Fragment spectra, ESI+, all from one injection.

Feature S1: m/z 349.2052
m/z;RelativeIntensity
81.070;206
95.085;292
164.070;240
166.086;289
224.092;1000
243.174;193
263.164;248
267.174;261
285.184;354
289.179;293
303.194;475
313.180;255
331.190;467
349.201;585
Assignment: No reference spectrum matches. Formula: undetermined. Low-mass fragments fit 95.085 C7H11+, 81.070 C6H9+. Observed at 185 s.

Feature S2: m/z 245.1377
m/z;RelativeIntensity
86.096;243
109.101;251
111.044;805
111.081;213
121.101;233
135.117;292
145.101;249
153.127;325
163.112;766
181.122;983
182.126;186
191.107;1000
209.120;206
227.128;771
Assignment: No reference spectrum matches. Formula: undetermined. Precursor loses H2O to 227.128, 3 H2O to 191.107, CH2O2 + H2O to 181.122. Low-mass fragments fit 145.101 C11H13+, 135.117 C10H15+, 109.101 C8H13+, 86.096 C5H12N+. Commonly read as 86.096 (leucine or isoleucine immonium), though other structures fit. Observed at 186 s.

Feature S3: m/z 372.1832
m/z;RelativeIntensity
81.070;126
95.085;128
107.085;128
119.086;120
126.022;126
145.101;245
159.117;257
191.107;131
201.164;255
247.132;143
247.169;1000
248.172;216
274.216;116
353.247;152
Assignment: Best ion formula, uncertain: C18H30NO5S+. Estimated probability 0.54. Observed at 187 s.
Assigned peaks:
  81.070 C6H9+
  95.085 C7H11+
  107.085 C8H11+
  119.086 C9H11+
  126.022 C2H8NO3S+
  145.101 C11H13+
  159.117 C12H15+
  191.107 C12H15O2+
  201.164 C15H21+
  247.132 C15H19O3+
  247.169 C16H23O2+
  274.216 C18H28NO+ loss of H2O4S

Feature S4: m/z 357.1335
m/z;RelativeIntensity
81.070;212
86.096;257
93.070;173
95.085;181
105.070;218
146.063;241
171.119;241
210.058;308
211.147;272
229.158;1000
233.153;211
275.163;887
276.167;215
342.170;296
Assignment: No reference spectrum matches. Formula: undetermined. Low-mass fragments fit 105.070 C8H9+, 95.085 C7H11+, 93.070 C7H9+, 86.096 C5H12N+, 81.070 C6H9+. Commonly read as 86.096 (leucine or isoleucine immonium), though other structures fit. Observed at 187 s.

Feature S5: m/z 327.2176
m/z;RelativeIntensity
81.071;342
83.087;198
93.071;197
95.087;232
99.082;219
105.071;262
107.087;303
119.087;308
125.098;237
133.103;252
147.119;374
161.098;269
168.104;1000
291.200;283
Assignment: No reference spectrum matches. Formula: undetermined. Low-mass fragments fit 99.082 C6H11O+, 95.087 C7H11+, 93.071 C7H9+, 83.087 C6H11+, 81.071 C6H9+. Observed at 187 s.

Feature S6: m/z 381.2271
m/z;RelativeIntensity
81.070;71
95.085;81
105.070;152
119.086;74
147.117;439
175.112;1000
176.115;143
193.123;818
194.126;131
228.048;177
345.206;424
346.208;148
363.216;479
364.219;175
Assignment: Ion C21H33O6+, likely [M+H]+ of C21H32O6; structure open. Estimated probability 0.75. Observed at 189 s.
Assigned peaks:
  81.070 C6H9+
  95.085 C7H11+
  105.070 C8H9+
  119.086 C9H11+
  147.117 C11H15+
  175.112 C12H15O+
  193.123 C12H17O2+
  345.206 C21H29O4+ loss of 2 H2O
  363.216 C21H31O5+ loss of H2O

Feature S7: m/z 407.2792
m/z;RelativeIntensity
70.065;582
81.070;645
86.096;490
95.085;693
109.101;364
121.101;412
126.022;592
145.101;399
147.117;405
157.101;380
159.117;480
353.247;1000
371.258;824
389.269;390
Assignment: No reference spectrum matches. Formula: undetermined. Precursor loses H2O to 389.269, 2 H2O to 371.258, 3 H2O to 353.247. Low-mass fragments fit 159.117 C12H15+, 157.101 C12H13+, 147.117 C11H15+, 145.101 C11H13+, 109.101 C8H13+, 95.085 C7H11+, 86.096 C5H12N+, 81.070 C6H9+, 70.065 C4H8N+. Commonly read as 86.096 (leucine or isoleucine immonium), 70.065 (proline immonium), though other structures fit. Observed at 189 s.

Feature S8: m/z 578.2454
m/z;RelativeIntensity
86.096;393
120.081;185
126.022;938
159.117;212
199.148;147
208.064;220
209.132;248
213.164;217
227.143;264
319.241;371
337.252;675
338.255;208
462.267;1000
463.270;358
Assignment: Tentatively 3-Sulfocholyltaurine, CC(CCC(=O)NCCS(=O)(=O)O)C1CCC2C3C(O)CC4CC(OS(=O)(=O)O)CCC4(C)C3CC(O)C12C or a related isomer (C26H45NO10S2, [M+H-H2O]+). Estimated probability 0.52. Observed at 189 s.
Assigned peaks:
  86.096 C5H12N+
  120.081 C8H10N+
  126.022 C2H8NO3S+
  159.117 C12H15+
  199.148 C15H19+
  208.064 C7H14NO4S+
  209.132 C16H17+
  213.164 C16H21+
  227.143 C16H19O+
  319.241 C24H31+
  337.252 C24H33O+
  462.267 C22H40NO9+
Possible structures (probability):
  3-Sulfocholyltaurine, CC(CCC(=O)NCCS(=O)(=O)O)C1CCC2C3C(O)CC4CC(OS(=O)(=O)O)CCC4(C)C3CC(O)C12C as [M+H-H2O]+: 20%
  CC(CCC(=O)NCCS(=O)(=O)O)C1CCC2C3C(OS(=O)(=O)O)CC4CC(O)CCC4(C)C3CC(O)C12C as [M+H-H2O]+: 7%
  CC(CCC(=O)NCCS(=O)(=O)O)C1CCC2C3C(O)C=C4CC(OS(=O)(=O)O)CCC4(C)C3CCC12C as [M+H]+: 6%
  not listed: 67%

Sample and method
Source: Mus musculus
MS platform: Q-Exactive
Preparation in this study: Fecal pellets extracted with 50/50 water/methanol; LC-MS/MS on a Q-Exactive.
Cage: 11
Setting: On counter
Extract: 50/50 water/methanol
Treatment: room air control
Time: collection 2
Dose: 4 weeks
Material: feces
Genotype: LDLR knockout
Medium: high-fat diet
Latitude and longitude as deposited: 32.84 N, 117.26 W
Project: Mouse Fecal Metabolites
Tags: Mouse, Fecal, Feces
Accession: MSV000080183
